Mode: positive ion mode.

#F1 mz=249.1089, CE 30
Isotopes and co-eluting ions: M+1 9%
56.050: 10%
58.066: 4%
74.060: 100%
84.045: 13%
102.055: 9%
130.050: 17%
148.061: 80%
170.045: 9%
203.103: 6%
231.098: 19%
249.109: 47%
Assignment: [M+H]+ of C9H16N2O6; a weak lead is Thr-Glu, CC(O)C(N)C(=O)NC(CCC(=O)O)C(=O)O or something close to it. Retention time: 9.1 min.
Assigned peaks: 56.050 C3H6N+ (C6H11NO6 lost); 58.066 C3H8N+ (C6H9NO6 lost); 74.060 C3H8NO+ (C6H9NO5 lost); 84.045 C4H6NO+ (C5H11NO5 lost); 102.055 C4H8NO2+ (C5H9NO4 lost); 130.050 C5H8NO3+ (C4H9NO3 lost); 148.061 C5H10NO4+ (C4H7NO2 lost); 170.045 C7H8NO4+ (C2H9NO2 lost); 203.103 C8H15N2O4+ (CH2O2 lost); 231.098 C9H15N2O5+ (H2O lost); 249.109 precursor
Candidates for C9H16N2O6 [M+H]+, with the chance of each: 53% Thr-Glu, CC(O)C(N)C(=O)NC(CCC(=O)O)C(=O)O; 47% none of these

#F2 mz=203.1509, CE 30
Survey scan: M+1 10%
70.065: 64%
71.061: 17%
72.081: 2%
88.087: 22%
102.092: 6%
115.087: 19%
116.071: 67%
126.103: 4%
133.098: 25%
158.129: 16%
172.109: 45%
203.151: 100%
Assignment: Tentatively Symmetric dimethylarginine, CN=C(NC)NCCCC(N)C(=O)O (C8H18N4O2, [M+H]+). Class: Carboxylic acids and derivatives. Retention time: 9.0 min.
Assigned peaks: 70.065 C4H8N+ (C4H11N3O2 lost); 71.061 C3H7N2+ (C5H12N2O2 lost); 88.087 C3H10N3+ (C5H9NO2 lost); 102.092 C5H12NO+ (C3H7N3O lost); 115.087 C5H11N2O+ (C3H8N2O lost); 116.071 C5H10NO2+ (C3H9N3 lost); 126.103 C6H12N3+ (C2H7NO2 lost); 133.098 C5H13N2O2+ (C3H6N2 lost); 158.129 C7H16N3O+ (CH3NO lost); 172.109 C7H14N3O2+ (CH5N lost); 203.151 precursor
Candidates for C8H18N4O2 [M+H]+, with the chance of each: 51% Symmetric dimethylarginine, CN=C(NC)NCCCC(N)C(=O)O; 12% N,N-dimethylarginine, [H]N=C(NCCCC(N)C(=O)O)N(C)C; 37% none of these

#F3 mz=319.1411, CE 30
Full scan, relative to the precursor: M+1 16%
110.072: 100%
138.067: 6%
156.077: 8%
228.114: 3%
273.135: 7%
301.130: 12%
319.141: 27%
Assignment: [M+H]+ of C15H18N4O4; a weak lead is histidyltyrosine, NC(Cc1cnc[nH]1)C(=O)NC(Cc1ccc(O)cc1)C(=O)O or something close to it. Class: Carboxylic acids and derivatives. Retention time: 8.9 min.
Assigned peaks: 110.072 C5H8N3+; 138.067 C6H8N3O+ (C9H11NO3 lost); 156.077 C6H10N3O2+ (C9H9NO2 lost); 273.135 C14H17N4O2+ (CH2O2 lost); 301.130 C15H17N4O3+ (H2O lost); 319.141 precursor
Candidates for C15H18N4O4 [M+H]+, with the chance of each: 35% histidyltyrosine, NC(Cc1cnc[nH]1)C(=O)NC(Cc1ccc(O)cc1)C(=O)O; 65% none of these

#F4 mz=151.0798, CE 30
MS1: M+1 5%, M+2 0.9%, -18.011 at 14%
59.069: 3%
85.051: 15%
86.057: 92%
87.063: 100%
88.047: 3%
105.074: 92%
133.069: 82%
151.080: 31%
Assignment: Precursor loses H2O to 133.069, CH2O2 to 105.074, CH2O2 + H2O to 87.063. Retention time: 8.9 min.

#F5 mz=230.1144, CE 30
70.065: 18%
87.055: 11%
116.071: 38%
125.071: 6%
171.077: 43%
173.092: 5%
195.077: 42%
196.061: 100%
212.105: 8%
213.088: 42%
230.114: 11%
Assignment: Precursor loses NH3 to 213.088, H2O + NH3 to 195.077. Low-mass fragments fit 171.077 C7H11N2O3+, 125.071 C6H9N2O+, 116.071 C5H10NO2+, 87.055 C3H7N2O+, 70.065 C4H8N+. Retention time: 8.9 min.

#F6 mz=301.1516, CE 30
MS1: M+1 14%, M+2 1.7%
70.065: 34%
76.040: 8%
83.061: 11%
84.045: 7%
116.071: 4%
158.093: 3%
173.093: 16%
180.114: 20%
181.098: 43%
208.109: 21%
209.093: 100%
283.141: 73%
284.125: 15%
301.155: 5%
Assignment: [M+H]+ of C12H20N4O5; a weak lead is Gln-Pro-Gly, NC(=O)CCC(N)C(=O)N1CCCC1C(=O)NCC(=O)O or something close to it. Class: Carboxylic acids and derivatives. Retention time: 8.9 min.
Assigned peaks: 70.065 C4H8N+; 76.040 C2H6NO2+; 83.061 C4H7N2+; 84.045 C4H6NO+; 116.071 C5H10NO2+ (C7H11N3O3 lost); 173.093 C7H13N2O3+ (C5H8N2O2 lost); 180.114 C9H14N3O+ (C3H7NO4 lost); 181.098 C9H13N2O2+ (C3H8N2O3 lost); 208.109 C10H14N3O2+ (C2H7NO3 lost); 209.093 C10H13N2O3+ (C2H8N2O2 lost); 283.141 C12H19N4O4+ (H2O lost); 284.125 C12H18N3O5+ (NH3 lost); 301.155 precursor
Candidates for C12H20N4O5 [M+H]+, with the chance of each: 61% Gln-Pro-Gly, NC(=O)CCC(N)C(=O)N1CCCC1C(=O)NCC(=O)O; 39% none of these

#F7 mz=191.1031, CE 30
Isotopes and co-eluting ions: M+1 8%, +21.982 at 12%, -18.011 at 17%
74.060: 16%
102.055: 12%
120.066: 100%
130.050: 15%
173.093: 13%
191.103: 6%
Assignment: [M+H]+ of C7H14N2O4; a weak lead is alanyl-threonine, CC(N)C(=O)NC(C(=O)O)C(C)O or something close to it. Class: Carboxylic acids and derivatives. Retention time: 8.8 min.
Assigned peaks: 74.060 C3H8NO+ (C4H7NO3 lost); 102.055 C4H8NO2+ (C3H7NO2 lost); 120.066 C4H10NO3+ (C3H5NO lost); 130.050 C5H8NO3+ (C2H7NO lost); 173.093 C7H13N2O3+ (H2O lost); 191.103 precursor
Candidates for C7H14N2O4 [M+H]+, with the chance of each: 53% alanyl-threonine, CC(N)C(=O)NC(C(=O)O)C(C)O; 47% none of these

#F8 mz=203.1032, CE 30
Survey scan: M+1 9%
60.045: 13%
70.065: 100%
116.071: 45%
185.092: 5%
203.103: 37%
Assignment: [M+H]+ of C8H14N2O4; probably Ser-Pro, NC(CO)C(=O)N1CCCC1C(=O)O or a near isomer. Class: Carboxylic acids and derivatives. Retention time: 8.8 min.
Assigned peaks: 60.045 C2H6NO+ (C6H9NO3 lost); 70.065 C4H8N+ (C4H7NO4 lost); 116.071 C5H10NO2+ (C3H5NO2 lost); 185.092 C8H13N2O3+ (H2O lost); 203.103 precursor
Candidates for C8H14N2O4 [M+H]+, with the chance of each: 71% Ser-Pro, NC(CO)C(=O)N1CCCC1C(=O)O; 29% none of these

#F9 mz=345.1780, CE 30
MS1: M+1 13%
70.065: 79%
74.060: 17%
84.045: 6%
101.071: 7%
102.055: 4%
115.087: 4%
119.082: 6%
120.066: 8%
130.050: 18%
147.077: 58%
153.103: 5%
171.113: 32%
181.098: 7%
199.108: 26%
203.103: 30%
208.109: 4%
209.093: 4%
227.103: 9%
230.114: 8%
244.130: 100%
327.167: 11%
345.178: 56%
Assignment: [M+H]+ of C14H24N4O6; a weak lead is Thr-Pro-Gln, CC(O)C(N)C(=O)N1CCCC1C(=O)NC(CCC(N)=O)C(=O)O or something close to it. Class: Polypeptides. Retention time: 9.0 min.
Assigned peaks: 70.065 C4H8N+; 74.060 C3H8NO+; 84.045 C4H6NO+; 101.071 C4H9N2O+; 119.082 C4H11N2O2+; 120.066 C4H10NO3+; 130.050 C5H8NO3+; 147.077 C5H11N2O3+ (C9H14N2O3 lost); 153.103 C8H13N2O+ (C6H12N2O5 lost); 171.113 C8H15N2O2+ (C6H10N2O4 lost); 181.098 C9H13N2O2+ (C5H12N2O4 lost); 199.108 C9H15N2O3+ (C5H10N2O3 lost); 203.103 C8H15N2O4+ (C6H10N2O2 lost); 227.103 C10H15N2O4+ (C4H10N2O2 lost); 230.114 C9H16N3O4+ (C5H9NO2 lost); 244.130 C10H18N3O4+ (C4H7NO2 lost); 327.167 C14H23N4O5+ (H2O lost); 345.178 precursor
Candidates for C14H24N4O6 [M+H]+, with the chance of each: 25% Thr-Pro-Gln, CC(O)C(N)C(=O)N1CCCC1C(=O)NC(CCC(N)=O)C(=O)O; 75% none of these

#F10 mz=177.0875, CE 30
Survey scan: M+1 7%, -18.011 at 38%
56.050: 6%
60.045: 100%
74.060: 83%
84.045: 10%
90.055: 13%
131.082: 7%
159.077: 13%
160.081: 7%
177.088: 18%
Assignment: [M+H]+ of C6H12N2O4; a weak lead is H-ser-ala-oh, CC(NC(=O)C(N)CO)C(=O)O or something close to it. Class: Carboxylic acids and derivatives. Retention time: 9.0 min.
Assigned peaks: 56.050 C3H6N+ (C3H7NO4 lost); 60.045 C2H6NO+ (C4H7NO3 lost); 74.060 C3H8NO+ (C3H5NO3 lost); 84.045 C4H6NO+ (C2H7NO3 lost); 90.055 C3H8NO2+ (C3H5NO2 lost); 131.082 C5H11N2O2+ (CH2O2 lost); 159.077 C6H11N2O3+ (H2O lost); 177.088 precursor
Candidates for C6H12N2O4 [M+H]+, with the chance of each: 60% H-ser-ala-oh, CC(NC(=O)C(N)CO)C(=O)O; 40% none of these

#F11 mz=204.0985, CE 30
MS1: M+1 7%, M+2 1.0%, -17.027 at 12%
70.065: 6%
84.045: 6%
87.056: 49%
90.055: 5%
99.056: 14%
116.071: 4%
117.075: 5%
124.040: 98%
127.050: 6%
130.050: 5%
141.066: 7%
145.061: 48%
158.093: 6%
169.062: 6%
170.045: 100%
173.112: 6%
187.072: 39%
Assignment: Ion formula C7H14N3O4+; adduct and structure open. Class: Carboxylic acids and derivatives. Retention time: 9.0 min.
Assigned peaks: 70.065 C4H8N+ (C3H6N2O4 lost); 84.045 C4H6NO+ (C3H8N2O3 lost); 87.056 C3H7N2O+ (C4H7NO3 lost); 90.055 C3H8NO2+ (C4H6N2O2 lost); 99.056 C4H7N2O+ (C3H7NO3 lost); 124.040 C6H6NO2+ (CH8N2O2 lost); 127.050 C5H7N2O2+ (C2H7NO2 lost); 130.050 C5H8NO3+ (C2H6N2O lost); 141.066 C6H9N2O2+ (CH5NO2 lost); 145.061 C5H9N2O3+ (C2H5NO lost); 158.093 C6H12N3O2+ (CH2O2 lost); 169.062 C7H9N2O3+ (H2O + NH3 lost); 187.072 C7H11N2O4+ (NH3 lost)

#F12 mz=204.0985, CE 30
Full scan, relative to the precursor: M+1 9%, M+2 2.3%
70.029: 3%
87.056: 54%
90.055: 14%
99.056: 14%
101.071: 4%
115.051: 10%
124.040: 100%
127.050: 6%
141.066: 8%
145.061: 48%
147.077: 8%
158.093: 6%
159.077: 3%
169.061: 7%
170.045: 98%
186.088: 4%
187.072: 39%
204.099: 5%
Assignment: [M+H]+ of C7H13N3O4; probably Asn-Ala, CC(NC(=O)C(N)CC(N)=O)C(=O)O or a near isomer. Retention time: 9.0 min.
Assigned peaks: 87.056 C3H7N2O+ (C4H7NO3 lost); 90.055 C3H8NO2+ (C4H6N2O2 lost); 99.056 C4H7N2O+ (C3H7NO3 lost); 115.051 C4H7N2O2+ (C3H7NO2 lost); 124.040 C6H6NO2+ (CH8N2O2 lost); 127.050 C5H7N2O2+ (C2H7NO2 lost); 141.066 C6H9N2O2+ (CH5NO2 lost); 145.061 C5H9N2O3+ (C2H5NO lost); 147.077 C5H11N2O3+ (C2H3NO lost); 158.093 C6H12N3O2+ (CH2O2 lost); 169.061 C7H9N2O3+ (H2O + NH3 lost); 186.088 C7H12N3O3+ (H2O lost); 187.072 C7H11N2O4+ (NH3 lost); 204.099 precursor
Candidates for C7H13N3O4 [M+H]+, with the chance of each: 74% Asn-Ala, CC(NC(=O)C(N)CC(N)=O)C(=O)O; 26% none of these

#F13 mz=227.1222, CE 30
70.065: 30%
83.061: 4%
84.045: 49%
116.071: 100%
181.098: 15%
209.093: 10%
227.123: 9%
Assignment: C10H16N3O3+; most likely C10H15N3O3 as [M+H]+. No structure assigned. What was isolated is the M+1 isotope of that ion. The spectrum may be mixed. Retention time: 8.8 min.

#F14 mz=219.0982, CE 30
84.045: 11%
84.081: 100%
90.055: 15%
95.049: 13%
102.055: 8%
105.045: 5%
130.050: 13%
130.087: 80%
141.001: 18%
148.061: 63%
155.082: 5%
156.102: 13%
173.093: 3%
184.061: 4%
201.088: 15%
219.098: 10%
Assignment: [M+H]+ of C8H14N2O5; a weak lead is Alanine glutamate, CC(N)C(=O)NC(CCC(=O)O)C(=O)O or something close to it. Class: Carboxylic acids and derivatives. The spectrum may be mixed. Retention time: 9.0 min.
Assigned peaks: 84.045 C4H6NO+ (C4H9NO4 lost); 84.081 C5H10N+ (C3H5NO5 lost); 90.055 C3H8NO2+ (C5H7NO3 lost); 95.049 C6H7O+ (C2H8N2O4 lost); 102.055 C4H8NO2+ (C4H7NO3 lost); 105.045 C6H5N2+ (C2H10O5 lost); 130.050 C5H8NO3+ (C3H7NO2 lost); 130.087 C6H12NO2+ (C2H3NO3 lost); 148.061 C5H10NO4+ (C3H5NO lost); 155.082 C7H11N2O2+ (CH2O2 + H2O lost); 201.088 C8H13N2O4+ (H2O lost); 219.098 precursor
Candidates for C8H14N2O5 [M+H]+, with the chance of each: 52% Alanine glutamate, CC(N)C(=O)NC(CCC(=O)O)C(=O)O; 48% none of these

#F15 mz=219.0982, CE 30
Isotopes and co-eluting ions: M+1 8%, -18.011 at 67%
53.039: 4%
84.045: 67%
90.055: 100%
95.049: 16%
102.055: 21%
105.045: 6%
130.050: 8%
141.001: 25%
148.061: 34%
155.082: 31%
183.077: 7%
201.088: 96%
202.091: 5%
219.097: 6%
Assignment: [M+H]+ of C8H14N2O5; probably r-glutamyl alanine, CC(NC(=O)C(N)CCC(=O)O)C(=O)O or a near isomer. Class: Carboxylic acids and derivatives. Retention time: 9.0 min.
Assigned peaks: 53.039 C4H5+ (C4H10N2O5 lost); 84.045 C4H6NO+ (C4H9NO4 lost); 90.055 C3H8NO2+ (C5H7NO3 lost); 95.049 C6H7O+ (C2H8N2O4 lost); 102.055 C4H8NO2+ (C4H7NO3 lost); 105.045 C6H5N2+ (C2H10O5 lost); 130.050 C5H8NO3+ (C3H7NO2 lost); 148.061 C5H10NO4+ (C3H5NO lost); 155.082 C7H11N2O2+ (CH2O2 + H2O lost); 183.077 C8H11N2O3+ (2 H2O lost); 201.088 C8H13N2O4+ (H2O lost); 219.097 precursor
Candidates for C8H14N2O5 [M+H]+, with the chance of each: 73% r-glutamyl alanine, CC(NC(=O)C(N)CCC(=O)O)C(=O)O; 27% none of these

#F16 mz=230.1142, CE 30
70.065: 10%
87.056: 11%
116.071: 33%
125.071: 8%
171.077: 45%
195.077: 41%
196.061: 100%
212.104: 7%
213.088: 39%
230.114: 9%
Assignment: Precursor loses NH3 to 213.088, H2O + NH3 to 195.077. Low-mass fragments fit 171.077 C7H11N2O3+, 125.071 C6H9N2O+, 116.071 C5H10NO2+, 87.056 C3H7N2O+, 70.065 C4H8N+. Retention time: 8.8 min.

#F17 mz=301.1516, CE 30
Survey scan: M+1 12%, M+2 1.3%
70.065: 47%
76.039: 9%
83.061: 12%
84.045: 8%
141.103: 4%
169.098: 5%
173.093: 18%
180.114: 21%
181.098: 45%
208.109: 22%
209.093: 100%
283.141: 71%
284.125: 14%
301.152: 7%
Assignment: [M+H]+ of C12H20N4O5; a weak lead is Gln-Pro-Gly, NC(=O)CCC(N)C(=O)N1CCCC1C(=O)NCC(=O)O or something close to it. Class: Carboxylic acids and derivatives. Retention time: 9.0 min.
Assigned peaks: 70.065 C4H8N+; 76.039 C2H6NO2+; 83.061 C4H7N2+; 84.045 C4H6NO+; 141.103 C7H13N2O+ (C5H8N2O4 lost); 169.098 C8H13N2O2+ (C4H8N2O3 lost); 173.093 C7H13N2O3+ (C5H8N2O2 lost); 180.114 C9H14N3O+ (C3H7NO4 lost); 181.098 C9H13N2O2+ (C3H8N2O3 lost); 208.109 C10H14N3O2+ (C2H7NO3 lost); 209.093 C10H13N2O3+ (C2H8N2O2 lost); 283.141 C12H19N4O4+ (H2O lost); 284.125 C12H18N3O5+ (NH3 lost); 301.152 precursor
Candidates for C12H20N4O5 [M+H]+, with the chance of each: 61% Gln-Pro-Gly, NC(=O)CCC(N)C(=O)N1CCCC1C(=O)NCC(=O)O; 39% none of these

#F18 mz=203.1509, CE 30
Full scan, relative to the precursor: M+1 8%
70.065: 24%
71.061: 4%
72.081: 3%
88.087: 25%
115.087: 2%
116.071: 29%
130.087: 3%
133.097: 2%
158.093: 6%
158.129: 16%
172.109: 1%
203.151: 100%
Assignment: Tentatively Symmetric dimethylarginine, CN=C(NC)NCCCC(N)C(=O)O (C8H18N4O2, [M+H]+). Class: Carboxylic acids and derivatives. Retention time: 9.2 min.
Assigned peaks: 70.065 C4H8N+ (C4H11N3O2 lost); 71.061 C3H7N2+ (C5H12N2O2 lost); 72.081 C4H10N+ (C4H9N3O2 lost); 88.087 C3H10N3+ (C5H9NO2 lost); 115.087 C5H11N2O+ (C3H8N2O lost); 116.071 C5H10NO2+ (C3H9N3 lost); 130.087 C6H12NO2+ (C2H7N3 lost); 133.097 C5H13N2O2+ (C3H6N2 lost); 158.093 C6H12N3O2+ (C2H7N lost); 158.129 C7H16N3O+ (CH3NO lost); 203.151 precursor
Candidates for C8H18N4O2 [M+H]+, with the chance of each: 53% Symmetric dimethylarginine, CN=C(NC)NCCCC(N)C(=O)O; 12% N,N-dimethylarginine, [H]N=C(NCCCC(N)C(=O)O)N(C)C; 35% none of these

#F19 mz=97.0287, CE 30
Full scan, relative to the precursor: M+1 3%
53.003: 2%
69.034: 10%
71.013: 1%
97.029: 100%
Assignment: C5H5O2+; most likely C5H4O2 as [M+H]+. No structure assigned. Retention time: 9.0 min.
Assigned peaks: 53.003 C3HO+ (C2H4O lost); 69.034 C4H5O+ (CO lost); 71.013 C3H3O2+ (C2H2 lost); 97.029 precursor
Candidates for C5H4O2 [M+H]+, with the chance of each: 14% 4-Pyrone, O=c1ccocc1; 5% 2,5-dioxabicyclo[4.1.0]hepta-1(6),3-diene, C1=COC2=C(C2)O1; 81% none of these

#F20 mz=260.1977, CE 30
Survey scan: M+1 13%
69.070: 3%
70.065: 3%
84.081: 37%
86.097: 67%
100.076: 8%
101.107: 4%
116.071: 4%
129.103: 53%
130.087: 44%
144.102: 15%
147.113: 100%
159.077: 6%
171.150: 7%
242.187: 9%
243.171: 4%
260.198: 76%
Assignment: C12H26N3O3+; most likely C12H25N3O3 as [M+H]+. No structure assigned. Retention time: 9.2 min.
Assigned peaks: 84.081 C5H10N+ (C7H16N2O3 lost); 86.097 C5H12N+ (C7H14N2O3 lost); 100.076 C5H10NO+ (C7H16N2O2 lost); 116.071 C5H10NO2+ (C7H16N2O lost); 129.103 C6H13N2O+ (C6H13NO2 lost); 130.087 C6H12NO2+ (C6H14N2O lost); 144.102 C7H14NO2+ (C5H12N2O lost); 147.113 C6H15N2O2+ (C6H11NO lost); 159.077 C6H11N2O3+ (C6H15N lost); 171.150 C9H19N2O+ (C3H7NO2 lost); 242.187 C12H24N3O2+ (H2O lost); 260.198 precursor
Candidates for C12H25N3O3 [M+H]+, with the chance of each: 20% isoleucyl-lysine, CCC(C)C(N)C(=O)NC(CCCCN)C(=O)O; 12% leucyllysine, CC(C)CC(N)C(=O)NC(CCCCN)C(=O)O; 68% none of these

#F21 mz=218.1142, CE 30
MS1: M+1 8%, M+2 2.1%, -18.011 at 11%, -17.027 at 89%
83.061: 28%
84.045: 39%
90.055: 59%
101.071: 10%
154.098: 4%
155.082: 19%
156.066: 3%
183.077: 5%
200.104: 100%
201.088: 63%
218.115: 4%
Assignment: [M+H]+ of C8H15N3O4; a weak lead is H-Gln-Ala-OH, CC(NC(=O)C(N)CCC(N)=O)C(=O)O or something close to it. Class: Carboxylic acids and derivatives. Retention time: 8.9 min.
Assigned peaks: 83.061 C4H7N2+ (C4H9NO4 lost); 84.045 C4H6NO+ (C4H10N2O3 lost); 90.055 C3H8NO2+ (C5H8N2O2 lost); 101.071 C4H9N2O+ (C4H7NO3 lost); 155.082 C7H11N2O2+ (CH5NO2 lost); 183.077 C8H11N2O3+ (H2O + NH3 lost); 200.104 C8H14N3O3+ (H2O lost); 201.088 C8H13N2O4+ (NH3 lost); 218.115 precursor
Candidates for C8H15N3O4 [M+H]+, with the chance of each: 53% H-Gln-Ala-OH, CC(NC(=O)C(N)CCC(N)=O)C(=O)O; 47% none of these

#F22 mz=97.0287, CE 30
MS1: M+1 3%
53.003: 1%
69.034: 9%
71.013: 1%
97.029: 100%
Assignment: C5H5O2+; most likely C5H4O2 as [M+H]+. No structure assigned. Retention time: 9.1 min.
Assigned peaks: 53.003 C3HO+ (C2H4O lost); 69.034 C4H5O+ (CO lost); 71.013 C3H3O2+ (C2H2 lost); 97.029 precursor
Candidates for C5H4O2 [M+H]+, with the chance of each: 14% 4-Pyrone, O=c1ccocc1; 5% 2,5-dioxabicyclo[4.1.0]hepta-1(6),3-diene, C1=COC2=C(C2)O1; 81% none of these

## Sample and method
Organism or sample type: Homo sapiens
Instrument: Thermo Q Exactive Plus Orbitrap
Material: jejunum lumen supernatant
Time: time point 11
Method: HILIC, positive mode
Run details: factor: Time point 11
Title: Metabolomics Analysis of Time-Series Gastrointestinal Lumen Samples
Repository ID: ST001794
